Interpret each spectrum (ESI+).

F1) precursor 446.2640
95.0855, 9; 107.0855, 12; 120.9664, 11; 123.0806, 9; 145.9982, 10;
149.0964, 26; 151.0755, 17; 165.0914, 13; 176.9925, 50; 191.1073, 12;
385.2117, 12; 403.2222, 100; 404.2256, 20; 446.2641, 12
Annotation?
A weak lead: LPE O-15:1, C20H42NO6P, [M+Na]+. Retention time: 5.1 min.
Fragment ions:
  446.2641 = precursor
  403.2222 = C18H37NaO6P+ loss of C2H5N
  385.2117 = C18H35NaO5P+ loss of C2H7NO
  191.1073 = C12H15O2+
  176.9925 = C3H7NaO5P+
  165.0914 = C10H13O2+
  151.0755 = C9H11O2+
  149.0964 = C10H13O+
  145.9982 = C2H6NNaO3P+
  123.0806 = C8H11O+
  107.0855 = C8H11+
  95.0855 = C7H11+

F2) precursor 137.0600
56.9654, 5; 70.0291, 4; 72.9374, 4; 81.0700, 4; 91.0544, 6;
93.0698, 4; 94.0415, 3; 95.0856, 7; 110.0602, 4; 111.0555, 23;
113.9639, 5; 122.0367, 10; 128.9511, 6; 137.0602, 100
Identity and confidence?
Best ion formula, uncertain: C8H9O2+. The call may need more than this one scan. Retention time: 5.2 min.

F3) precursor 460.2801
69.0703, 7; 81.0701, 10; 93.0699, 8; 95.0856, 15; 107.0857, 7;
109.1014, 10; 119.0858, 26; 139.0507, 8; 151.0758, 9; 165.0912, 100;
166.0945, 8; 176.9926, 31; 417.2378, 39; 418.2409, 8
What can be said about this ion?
Likely formula C21H44NO6P ([M+Na]+, ion C21H44NNaO6P+). A better scan would help confirm this. Retention time: 5.4 min.
Fragment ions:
  417.2378 = C19H39NaO6P+ loss of C2H5N
  176.9926 = C3H7NaO5P+
  165.0912 = C10H13O2+
  151.0758 = C9H11O2+
  119.0858 = C9H11+
  109.1014 = C8H13+
  107.0857 = C8H11+
  95.0856 = C7H11+
  93.0699 = C7H9+
  81.0701 = C6H9+
  69.0703 = C5H9+

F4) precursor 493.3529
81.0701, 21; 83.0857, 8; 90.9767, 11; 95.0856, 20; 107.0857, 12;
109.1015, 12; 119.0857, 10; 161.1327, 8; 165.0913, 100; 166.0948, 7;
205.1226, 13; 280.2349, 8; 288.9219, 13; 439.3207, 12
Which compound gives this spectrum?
Likely formula C29H48O6 ([M+H]+, ion C29H49O6+). Class: Prenol lipids. Retention time: 5.4 min.
Fragment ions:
  439.3207 = C29H43O3+ loss of 3 H2O
  205.1226 = C13H17O2+
  165.0913 = C10H13O2+
  161.1327 = C12H17+
  119.0857 = C9H11+
  109.1015 = C8H13+
  107.0857 = C8H11+
  95.0856 = C7H11+
  83.0857 = C6H11+
  81.0701 = C6H9+

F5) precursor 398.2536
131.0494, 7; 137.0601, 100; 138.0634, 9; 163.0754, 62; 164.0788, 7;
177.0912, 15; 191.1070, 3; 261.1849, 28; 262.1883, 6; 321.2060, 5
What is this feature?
[M+NH4]+ of C21H32O6; a weak lead is Diacetoxy-6-gingerdiol, CCCCCC(CC(CCc1ccc(O)c(OC)c1)OC(C)=O)OC(C)=O or something close to it. Retention time: 5.4 min.
Fragment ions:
  321.2060 = C19H29O4+ loss of C2H7NO2
  261.1849 = C17H25O2+
  177.0912 = C11H13O2+
  163.0754 = C10H11O2+
  137.0601 = C8H9O2+
  131.0494 = C9H7O+
Structure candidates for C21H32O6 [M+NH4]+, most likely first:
  Diacetoxy-6-gingerdiol, CCCCCC(CC(CCc1ccc(O)c(OC)c1)OC(C)=O)OC(C)=O, p=0.65
  something else, p=0.35

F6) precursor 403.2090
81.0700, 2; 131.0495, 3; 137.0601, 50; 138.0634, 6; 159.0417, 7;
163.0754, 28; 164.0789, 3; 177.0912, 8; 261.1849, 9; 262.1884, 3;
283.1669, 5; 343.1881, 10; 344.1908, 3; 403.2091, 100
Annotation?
[M+Na]+ of C21H32O6; probably Diacetoxy-6-gingerdiol, CCCCCC(CC(CCc1ccc(O)c(OC)c1)OC(C)=O)OC(C)=O or a near isomer. Retention time: 5.4 min.
Fragment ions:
  403.2091 = precursor
  343.1881 = C19H28NaO4+ loss of C2H4O2
  283.1669 = C17H24NaO2+
  261.1849 = C17H25O2+
  177.0912 = C11H13O2+
  163.0754 = C10H11O2+
  159.0417 = C8H8NaO2+
  137.0601 = C8H9O2+
  131.0495 = C9H7O+
  81.0700 = C6H9+
Structure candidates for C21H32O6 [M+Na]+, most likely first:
  Diacetoxy-6-gingerdiol, CCCCCC(CC(CCc1ccc(O)c(OC)c1)OC(C)=O)OC(C)=O, p=0.76
  something else, p=0.24

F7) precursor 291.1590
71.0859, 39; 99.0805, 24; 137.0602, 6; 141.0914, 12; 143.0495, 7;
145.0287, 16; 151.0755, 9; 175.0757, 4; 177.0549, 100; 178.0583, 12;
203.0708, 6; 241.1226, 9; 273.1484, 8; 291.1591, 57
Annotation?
Tentatively 3-hydroxy-1-(4-hydroxy-3-methoxyphenyl)deca-1,3-dien-5-one, CCCCCC(=O)C=C(O)C=Cc1ccc(O)c(OC)c1 (C17H22O4, [M+H]+). Retention time: 5.5 min.
Fragment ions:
  291.1591 = precursor
  273.1484 = C17H21O3+ loss of H2O
  241.1226 = C16H17O2+ loss of CH6O2
  203.0708 = C12H11O3+ loss of C5H12O
  177.0549 = C10H9O3+
  175.0757 = C11H11O2+
  151.0755 = C9H11O2+
  145.0287 = C9H5O2+
  143.0495 = C10H7O+
  141.0914 = C8H13O2+
  137.0602 = C8H9O2+
  99.0805 = C6H11O+
  71.0859 = C5H11+
Structure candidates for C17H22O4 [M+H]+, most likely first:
  3-hydroxy-1-(4-hydroxy-3-methoxyphenyl)deca-1,3-dien-5-one, CCCCCC(=O)C=C(O)C=Cc1ccc(O)c(OC)c1, p=0.53
  CCCCCC(=O)C=C(O)C=Cc1ccc(O)c(CO)c1, p=0.04
  something else, p=0.43

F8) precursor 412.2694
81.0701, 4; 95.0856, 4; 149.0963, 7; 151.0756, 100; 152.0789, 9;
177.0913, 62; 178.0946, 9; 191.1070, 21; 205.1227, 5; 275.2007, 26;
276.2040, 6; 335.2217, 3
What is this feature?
[M+NH4]+ of C22H34O6; probably CCCCCC(CC(CCc1ccc(OC)c(OC)c1)OC(C)=O)OC(C)=O or a near isomer. Class: Fatty Acyls. Retention time: 5.8 min.
Fragment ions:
  275.2007 = C18H27O2+
  205.1227 = C13H17O2+
  191.1070 = C12H15O2+
  177.0913 = C11H13O2+
  151.0756 = C9H11O2+
  149.0963 = C10H13O+
Structure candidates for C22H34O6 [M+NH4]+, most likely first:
  CCCCCC(CC(CCc1ccc(OC)c(OC)c1)OC(C)=O)OC(C)=O, p=0.75
  something else, p=0.25
